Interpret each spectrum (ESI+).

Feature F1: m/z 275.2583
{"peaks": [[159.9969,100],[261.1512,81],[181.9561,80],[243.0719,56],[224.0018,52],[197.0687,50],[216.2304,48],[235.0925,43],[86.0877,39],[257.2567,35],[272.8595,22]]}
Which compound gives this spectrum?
Tentative composition C16H35O3+. Another ion of the same compound would help confirm this. Observed at 7.3 min.

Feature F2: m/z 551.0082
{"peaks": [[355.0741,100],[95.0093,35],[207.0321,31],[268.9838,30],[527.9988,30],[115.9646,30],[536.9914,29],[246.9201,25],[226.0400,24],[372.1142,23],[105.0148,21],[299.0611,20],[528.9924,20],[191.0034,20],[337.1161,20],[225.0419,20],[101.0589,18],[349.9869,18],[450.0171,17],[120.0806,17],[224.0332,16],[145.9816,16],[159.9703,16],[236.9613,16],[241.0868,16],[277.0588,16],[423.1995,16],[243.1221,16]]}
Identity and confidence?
Low-mass fragments fit 120.0806 C8H10N+. Often a marker: 120.0806 (phenylalanine immonium); isomers are possible. Observed at 7.3 min.

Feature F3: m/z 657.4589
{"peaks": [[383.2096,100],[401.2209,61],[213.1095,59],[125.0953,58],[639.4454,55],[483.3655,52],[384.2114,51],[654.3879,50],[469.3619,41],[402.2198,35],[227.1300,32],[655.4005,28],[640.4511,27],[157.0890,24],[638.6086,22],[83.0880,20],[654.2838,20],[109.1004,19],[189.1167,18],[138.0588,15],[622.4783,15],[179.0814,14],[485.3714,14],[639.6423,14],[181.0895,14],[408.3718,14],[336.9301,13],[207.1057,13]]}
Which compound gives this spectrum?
Composition C36H65O10+; not identified further. This scan alone may not settle the call. Observed at 7.8 min.

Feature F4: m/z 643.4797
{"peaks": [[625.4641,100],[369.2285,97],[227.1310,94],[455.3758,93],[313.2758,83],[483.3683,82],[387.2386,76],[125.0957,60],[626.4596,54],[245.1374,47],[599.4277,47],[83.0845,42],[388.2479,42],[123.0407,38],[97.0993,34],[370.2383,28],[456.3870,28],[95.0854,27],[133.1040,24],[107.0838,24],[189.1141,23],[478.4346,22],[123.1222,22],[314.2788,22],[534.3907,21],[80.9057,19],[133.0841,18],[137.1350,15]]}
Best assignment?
Composition C36H67O9+; not identified further. This scan alone may not settle the call. Observed at 8.0 min.

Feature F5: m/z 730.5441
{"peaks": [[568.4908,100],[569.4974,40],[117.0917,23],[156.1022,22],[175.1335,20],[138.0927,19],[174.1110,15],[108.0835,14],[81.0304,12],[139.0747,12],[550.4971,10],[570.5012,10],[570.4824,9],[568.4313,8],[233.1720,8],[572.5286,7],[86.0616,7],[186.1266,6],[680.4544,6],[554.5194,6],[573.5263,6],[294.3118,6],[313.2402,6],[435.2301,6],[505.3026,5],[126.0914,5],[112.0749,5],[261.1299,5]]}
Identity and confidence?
Tentative composition C40H76NO10+. This scan alone may not settle the call. Observed at 8.2 min.

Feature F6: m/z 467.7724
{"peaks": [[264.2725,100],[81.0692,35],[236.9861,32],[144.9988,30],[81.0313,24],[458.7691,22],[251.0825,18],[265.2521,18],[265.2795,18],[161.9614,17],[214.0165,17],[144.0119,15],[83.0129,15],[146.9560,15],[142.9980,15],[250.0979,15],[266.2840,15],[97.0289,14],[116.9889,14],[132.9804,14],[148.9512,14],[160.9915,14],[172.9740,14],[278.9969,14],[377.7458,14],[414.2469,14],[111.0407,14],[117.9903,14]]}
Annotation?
Low-mass fragments fit 142.9980 C5H3O5+, 97.0289 C5H5O2+, 83.0129 C4H3O2+. Observed at 8.3 min.

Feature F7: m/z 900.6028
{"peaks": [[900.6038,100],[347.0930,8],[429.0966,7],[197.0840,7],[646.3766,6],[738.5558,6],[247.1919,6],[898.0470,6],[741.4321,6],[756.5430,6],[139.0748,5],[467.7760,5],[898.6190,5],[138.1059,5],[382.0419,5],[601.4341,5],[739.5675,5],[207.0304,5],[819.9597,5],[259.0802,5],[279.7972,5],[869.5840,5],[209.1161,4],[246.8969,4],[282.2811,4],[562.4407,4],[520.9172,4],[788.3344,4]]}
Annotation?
Composition C46H87NNaO14+; not identified further. Another ion of the same compound would help confirm this. Observed at 8.3 min.

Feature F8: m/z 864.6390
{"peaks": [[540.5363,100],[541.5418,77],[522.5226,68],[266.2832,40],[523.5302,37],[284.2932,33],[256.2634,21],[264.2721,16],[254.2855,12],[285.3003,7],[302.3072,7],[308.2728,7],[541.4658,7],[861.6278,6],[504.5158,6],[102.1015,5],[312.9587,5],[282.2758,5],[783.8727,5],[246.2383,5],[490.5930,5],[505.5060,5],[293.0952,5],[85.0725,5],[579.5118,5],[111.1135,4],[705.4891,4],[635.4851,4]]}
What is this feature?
A weak lead: Hex2Cer 34:0;O2, C46H89NO13, [M+H]+. Observed at 8.6 min.

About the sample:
Sample origin: Homo sapiens
Mass spectrometer: maXis
Extract: 90% EtOH
Material: stool
Treatment: antibiotic use within <6 months
Clinical group: born by C-section
Project: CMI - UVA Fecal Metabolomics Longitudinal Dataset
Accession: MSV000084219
